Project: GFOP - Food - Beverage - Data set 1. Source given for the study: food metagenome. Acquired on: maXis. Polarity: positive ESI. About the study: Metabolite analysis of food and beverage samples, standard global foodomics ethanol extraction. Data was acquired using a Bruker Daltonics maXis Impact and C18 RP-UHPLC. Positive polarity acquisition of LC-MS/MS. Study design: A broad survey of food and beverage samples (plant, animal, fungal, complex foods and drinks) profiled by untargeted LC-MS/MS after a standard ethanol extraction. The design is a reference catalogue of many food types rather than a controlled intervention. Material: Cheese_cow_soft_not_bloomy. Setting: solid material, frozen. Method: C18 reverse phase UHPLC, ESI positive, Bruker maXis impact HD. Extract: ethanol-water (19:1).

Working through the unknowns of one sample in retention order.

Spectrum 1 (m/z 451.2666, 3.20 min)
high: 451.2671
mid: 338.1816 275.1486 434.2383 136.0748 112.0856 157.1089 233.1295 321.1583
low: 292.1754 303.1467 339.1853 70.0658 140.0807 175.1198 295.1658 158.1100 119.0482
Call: Tentatively Arg-Tyr-Ile, CCC(C)C(NC(=O)C(Cc1ccc(O)cc1)NC(=O)C(N)CCCN=C(N)N)C(=O)O or a related isomer (C21H34N6O5, [M+H]+). (p = 0.52).
Peaks: 70.0658 = C4H8N+; 112.0856 = C5H10N3+; 119.0482 = C8H7O+; 136.0748 = C8H10NO+; 140.0807 = C6H10N3O+; 157.1089 = C6H13N4O+; 233.1295 = C13H17N2O2+; 275.1486 = C14H19N4O2+; 292.1754 = C14H22N5O2+; 295.1658 = C15H23N2O4+; 338.1816 = C15H24N5O4+; 434.2383 = C21H32N5O5+ loss of NH3; 451.2671 = precursor

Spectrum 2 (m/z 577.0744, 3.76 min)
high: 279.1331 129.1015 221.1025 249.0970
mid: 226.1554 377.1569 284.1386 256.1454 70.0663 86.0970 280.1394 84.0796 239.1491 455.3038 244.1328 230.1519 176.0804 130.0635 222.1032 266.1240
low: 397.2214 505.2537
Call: Fragments with one fitting formula: 86.0970 C5H12N+, 84.0796 C5H10N+, 70.0663 C4H8N+. Often a marker: 86.0970 (leucine or isoleucine immonium), 84.0796 (lysine or pipecolate immonium), 70.0663 (proline immonium); isomers are possible. No formula scored well. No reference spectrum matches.

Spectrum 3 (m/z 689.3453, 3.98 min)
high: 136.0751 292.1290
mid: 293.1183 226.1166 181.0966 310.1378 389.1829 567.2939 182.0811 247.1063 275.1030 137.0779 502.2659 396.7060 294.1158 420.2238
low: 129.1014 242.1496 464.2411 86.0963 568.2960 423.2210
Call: Fragments with one fitting formula: 86.0963 C5H12N+. No formula scored well. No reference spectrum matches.

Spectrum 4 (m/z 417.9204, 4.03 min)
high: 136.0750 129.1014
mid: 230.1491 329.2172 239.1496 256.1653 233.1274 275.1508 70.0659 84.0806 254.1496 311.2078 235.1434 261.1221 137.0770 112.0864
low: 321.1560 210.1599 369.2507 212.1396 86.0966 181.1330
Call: Fragments with one fitting formula: 86.0966 C5H12N+, 84.0806 C5H10N+, 70.0659 C4H8N+. Often a marker: 70.0659 (proline immonium); isomers are possible. No formula scored well. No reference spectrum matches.

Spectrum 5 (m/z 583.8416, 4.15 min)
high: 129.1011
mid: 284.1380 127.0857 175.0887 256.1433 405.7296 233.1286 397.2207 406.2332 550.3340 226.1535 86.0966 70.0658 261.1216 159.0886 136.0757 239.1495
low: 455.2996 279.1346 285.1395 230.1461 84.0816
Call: Fragments with one fitting formula: 86.0966 C5H12N+, 84.0816 C5H10N+, 70.0658 C4H8N+. No formula scored well. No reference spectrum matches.

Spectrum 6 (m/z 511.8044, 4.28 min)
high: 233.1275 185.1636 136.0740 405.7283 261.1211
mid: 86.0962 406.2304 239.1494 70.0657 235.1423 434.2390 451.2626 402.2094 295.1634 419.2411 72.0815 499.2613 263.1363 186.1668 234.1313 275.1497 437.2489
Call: Fragments with one fitting formula: 86.0962 C5H12N+, 72.0815 C4H10N+, 70.0657 C4H8N+. Often a marker: 86.0962 (leucine or isoleucine immonium), 70.0657 (proline immonium); isomers are possible. No formula scored well. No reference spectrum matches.

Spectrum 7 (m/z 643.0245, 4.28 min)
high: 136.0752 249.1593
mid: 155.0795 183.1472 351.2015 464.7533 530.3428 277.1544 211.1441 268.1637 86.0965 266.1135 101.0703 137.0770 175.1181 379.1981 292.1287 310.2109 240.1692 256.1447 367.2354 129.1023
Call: Fragments with one fitting formula: 101.0703 C4H9N2O+, 86.0965 C5H12N+. Often a marker: 86.0965 (leucine or isoleucine immonium); isomers are possible. No formula scored well. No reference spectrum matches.

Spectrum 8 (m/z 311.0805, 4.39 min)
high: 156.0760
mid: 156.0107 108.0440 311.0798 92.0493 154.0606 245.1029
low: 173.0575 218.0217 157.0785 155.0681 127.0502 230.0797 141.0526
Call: [M+H]+ of C12H14N4O4S, probably Sulfadimethoxine, COc1cc(NS(=O)(=O)c2ccc(N)cc2)nc(OC)n1. Class: Benzene and substituted derivatives. (p = 0.79).
Candidates for C12H14N4O4S [M+H]+, with the chance of each: Sulfadimethoxine, COc1cc(NS(=O)(=O)c2ccc(N)cc2)nc(OC)n1: 79%; sulphamoprine, COc1cc(OC)nc(NS(=O)(=O)c2ccc(N)cc2)n1: 9%; Sulfadoxine, COc1ncnc(NS(=O)(=O)c2ccc(N)cc2)c1OC: 5%; something else: 7%
Peaks: 92.0493 = C6H6N+; 108.0440 = C6H6NO+; 127.0502 = C5H7N2O2+; 154.0606 = C6H8N3O2+; 156.0107 = C6H6NO2S+; 156.0760 = C6H10N3O2+; 218.0217 = C6H8N3O4S+ loss of C6H7N; 245.1029 = C12H13N4O2+ loss of H2O2S; 311.0798 = precursor

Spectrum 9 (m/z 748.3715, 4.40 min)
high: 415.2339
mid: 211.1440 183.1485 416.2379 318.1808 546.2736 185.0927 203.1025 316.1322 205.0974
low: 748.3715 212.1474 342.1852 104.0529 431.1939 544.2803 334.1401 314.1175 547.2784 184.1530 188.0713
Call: Tentatively CSCCC(NC(=O)C(NC(=O)C(N)C(C)O)C(C)O)C(=O)N1CCCC1C(=O)NC(CC(C)C)C(=O)NC(Cc1c[nH]c2ccccc12)C(=O)O or a related isomer (C35H53N7O9S, [M+H]+). Class: Carboxylic acids and derivatives. (p = 0.56).
Candidates for C35H53N7O9S [M+H]+, with the chance of each: CSCCC(NC(=O)C(NC(=O)C(N)C(C)O)C(C)O)C(=O)N1CCCC1C(=O)NC(CC(C)C)C(=O)NC(Cc1c[nH]c2ccccc12)C(=O)O: 56%; CCC(C)C(NC(=O)C1CCCN1C(=O)C(CCSC)NC(=O)C(NC(=O)C(N)C(C)O)C(C)O)C(=O)NC(Cc1c[nH]c2ccccc12)C(=O)O (in silico): 5%; something else: 39%
Peaks: 104.0529 = C4H10NS+; 183.1485 = C10H19N2O+; 185.0927 = C8H13N2O3+; 205.0974 = C11H13N2O2+; 211.1440 = C11H19N2O2+; 318.1808 = C17H24N3O3+; 748.3715 = precursor

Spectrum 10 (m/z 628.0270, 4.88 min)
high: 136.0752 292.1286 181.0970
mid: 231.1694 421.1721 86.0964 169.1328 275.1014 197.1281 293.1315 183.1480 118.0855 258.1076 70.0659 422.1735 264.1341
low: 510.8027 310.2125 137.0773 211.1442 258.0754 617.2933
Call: Fragments with one fitting formula: 118.0855 C5H12NO2+, 86.0964 C5H12N+, 70.0659 C4H8N+. Often a marker: 86.0964 (leucine or isoleucine immonium); isomers are possible. No formula scored well. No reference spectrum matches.

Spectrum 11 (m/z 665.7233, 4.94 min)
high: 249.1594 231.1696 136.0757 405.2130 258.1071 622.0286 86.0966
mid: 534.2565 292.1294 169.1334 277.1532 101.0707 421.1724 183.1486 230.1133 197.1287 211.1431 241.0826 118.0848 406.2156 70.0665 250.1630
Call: Fragments with one fitting formula: 118.0848 C5H12NO2+, 101.0707 C4H9N2O+, 86.0966 C5H12N+. Often a marker: 86.0966 (leucine or isoleucine immonium); isomers are possible. No formula scored well. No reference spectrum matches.

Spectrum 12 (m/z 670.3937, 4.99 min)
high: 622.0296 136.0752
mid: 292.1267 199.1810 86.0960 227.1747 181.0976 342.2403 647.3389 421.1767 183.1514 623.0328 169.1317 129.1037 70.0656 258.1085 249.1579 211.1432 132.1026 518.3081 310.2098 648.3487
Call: Fragments with one fitting formula: 132.1026 C6H14NO2+, 86.0960 C5H12N+, 70.0656 C4H8N+. Often a marker: 86.0960 (leucine or isoleucine immonium), 70.0656 (proline immonium); isomers are possible. No formula scored well. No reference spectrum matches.

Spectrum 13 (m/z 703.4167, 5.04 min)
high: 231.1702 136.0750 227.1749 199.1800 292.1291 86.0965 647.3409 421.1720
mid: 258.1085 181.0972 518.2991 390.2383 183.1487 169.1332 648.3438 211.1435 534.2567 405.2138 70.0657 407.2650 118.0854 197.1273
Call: Fragments with one fitting formula: 118.0854 C5H12NO2+, 86.0965 C5H12N+, 70.0657 C4H8N+. Often a marker: 86.0965 (leucine or isoleucine immonium), 70.0657 (proline immonium); isomers are possible. No formula scored well. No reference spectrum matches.

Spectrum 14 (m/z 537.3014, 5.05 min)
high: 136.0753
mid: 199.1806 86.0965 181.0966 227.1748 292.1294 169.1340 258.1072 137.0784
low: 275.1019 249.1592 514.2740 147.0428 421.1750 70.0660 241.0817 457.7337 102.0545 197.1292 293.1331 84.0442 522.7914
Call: Fragments with one fitting formula: 102.0545 C4H8NO2+, 86.0965 C5H12N+, 84.0442 C4H6NO+, 70.0660 C4H8N+. Often a marker: 86.0965 (leucine or isoleucine immonium); isomers are possible. No formula scored well. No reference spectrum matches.

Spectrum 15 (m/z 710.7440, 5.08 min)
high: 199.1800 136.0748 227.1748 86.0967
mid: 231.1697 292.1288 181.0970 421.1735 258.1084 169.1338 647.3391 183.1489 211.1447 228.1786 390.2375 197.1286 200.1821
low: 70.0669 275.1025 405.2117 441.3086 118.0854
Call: Fragments with one fitting formula: 118.0854 C5H12NO2+, 86.0967 C5H12N+. Often a marker: 86.0967 (leucine or isoleucine immonium); isomers are possible. No formula scored well. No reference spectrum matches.

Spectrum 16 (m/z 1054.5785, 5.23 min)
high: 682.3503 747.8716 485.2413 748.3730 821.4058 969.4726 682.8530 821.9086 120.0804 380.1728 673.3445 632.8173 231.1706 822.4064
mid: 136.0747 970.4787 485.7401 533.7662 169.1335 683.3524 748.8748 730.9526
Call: Fragments with one fitting formula: 120.0804 C8H10N+. Often a marker: 120.0804 (phenylalanine immonium); isomers are possible. No formula scored well. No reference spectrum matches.

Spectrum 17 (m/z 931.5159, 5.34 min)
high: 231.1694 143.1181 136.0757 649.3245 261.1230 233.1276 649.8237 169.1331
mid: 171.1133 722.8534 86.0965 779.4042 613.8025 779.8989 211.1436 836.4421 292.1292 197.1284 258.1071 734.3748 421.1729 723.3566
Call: Fragments with one fitting formula: 86.0965 C5H12N+. Often a marker: 86.0965 (leucine or isoleucine immonium); isomers are possible. No formula scored well. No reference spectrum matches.

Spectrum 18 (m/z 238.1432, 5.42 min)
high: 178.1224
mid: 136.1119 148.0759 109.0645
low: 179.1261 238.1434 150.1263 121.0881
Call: Ion C13H20NO3+, likely [M+H]+ of C13H19NO3; structure open. (p = 0.85).
Peaks: 109.0645 = C7H9O+; 136.1119 = C9H14N+; 148.0759 = C9H10NO+ loss of C4H10O2; 150.1263 = C10H16N+ loss of C3H4O3; 178.1224 = C11H16NO+ loss of C2H4O2; 238.1434 = precursor

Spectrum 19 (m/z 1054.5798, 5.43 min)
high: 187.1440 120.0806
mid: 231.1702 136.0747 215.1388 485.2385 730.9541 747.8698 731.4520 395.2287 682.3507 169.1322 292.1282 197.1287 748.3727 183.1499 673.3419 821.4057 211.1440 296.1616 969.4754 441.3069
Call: Fragments with one fitting formula: 120.0806 C8H10N+. Often a marker: 120.0806 (phenylalanine immonium); isomers are possible. No formula scored well. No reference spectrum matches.

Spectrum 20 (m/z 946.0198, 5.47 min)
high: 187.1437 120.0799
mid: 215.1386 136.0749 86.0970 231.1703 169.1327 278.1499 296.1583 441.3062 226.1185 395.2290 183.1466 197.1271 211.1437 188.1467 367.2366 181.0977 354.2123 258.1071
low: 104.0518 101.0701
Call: Fragments with one fitting formula: 101.0701 C4H9N2O+, 86.0970 C5H12N+. Often a marker: 86.0970 (leucine or isoleucine immonium); isomers are possible. No formula scored well. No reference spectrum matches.

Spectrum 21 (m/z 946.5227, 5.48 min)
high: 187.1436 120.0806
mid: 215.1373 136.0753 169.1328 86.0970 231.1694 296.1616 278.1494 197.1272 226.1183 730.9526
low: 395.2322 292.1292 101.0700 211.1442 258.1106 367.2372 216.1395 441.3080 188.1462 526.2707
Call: Fragments with one fitting formula: 120.0806 C8H10N+, 101.0700 C4H9N2O+, 86.0970 C5H12N+. Often a marker: 120.0806 (phenylalanine immonium), 86.0970 (leucine or isoleucine immonium); isomers are possible. No formula scored well. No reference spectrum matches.

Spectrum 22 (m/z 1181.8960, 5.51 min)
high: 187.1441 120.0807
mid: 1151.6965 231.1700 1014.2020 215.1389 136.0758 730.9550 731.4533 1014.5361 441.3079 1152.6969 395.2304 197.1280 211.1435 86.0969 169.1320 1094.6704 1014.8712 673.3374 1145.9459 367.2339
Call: Fragments with one fitting formula: 120.0807 C8H10N+, 86.0969 C5H12N+. Often a marker: 120.0807 (phenylalanine immonium), 86.0969 (leucine or isoleucine immonium); isomers are possible. No formula scored well. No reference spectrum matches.
